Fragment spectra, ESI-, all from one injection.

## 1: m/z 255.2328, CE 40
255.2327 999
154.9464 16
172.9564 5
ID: Ion formula probably C16H31O2-. This scan alone may not settle the call. tR 6.7 min.

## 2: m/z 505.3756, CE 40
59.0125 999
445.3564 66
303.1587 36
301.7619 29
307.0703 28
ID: Ranked ion formulas (unconfirmed): C28H49N4O4- (81% of fragment height). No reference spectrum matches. tR 6.7 min.

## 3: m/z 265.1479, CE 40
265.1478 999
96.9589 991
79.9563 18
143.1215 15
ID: Ion formula probably C12H25O4S-. tR 6.6 min.

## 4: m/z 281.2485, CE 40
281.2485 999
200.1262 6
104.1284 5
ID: Ion formula probably C18H33O2-. This scan alone may not settle the call. tR 6.6 min.

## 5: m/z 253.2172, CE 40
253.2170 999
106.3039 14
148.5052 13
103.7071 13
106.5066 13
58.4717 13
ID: Ion formula probably C16H29O2-. This scan alone may not settle the call. tR 6.7 min.

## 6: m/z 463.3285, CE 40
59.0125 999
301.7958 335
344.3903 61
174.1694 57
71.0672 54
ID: Ion formula probably C24H47O8-. This scan alone may not settle the call. tR 6.7 min.

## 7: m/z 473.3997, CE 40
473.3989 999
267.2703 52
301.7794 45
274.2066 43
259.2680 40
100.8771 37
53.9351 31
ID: Ion formula probably C31H53O3-. tR 6.6 min.

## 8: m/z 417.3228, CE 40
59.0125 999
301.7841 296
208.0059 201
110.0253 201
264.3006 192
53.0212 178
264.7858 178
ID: Ion formula probably C23H45O6-. This scan alone may not settle the call. Some main peaks are unassigned, so the spectrum may be mixed. tR 6.7 min.

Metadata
Mass spectrometer: Thermo Q Exactive HF hybrid Orbitrap
Run details: run type: blank
Data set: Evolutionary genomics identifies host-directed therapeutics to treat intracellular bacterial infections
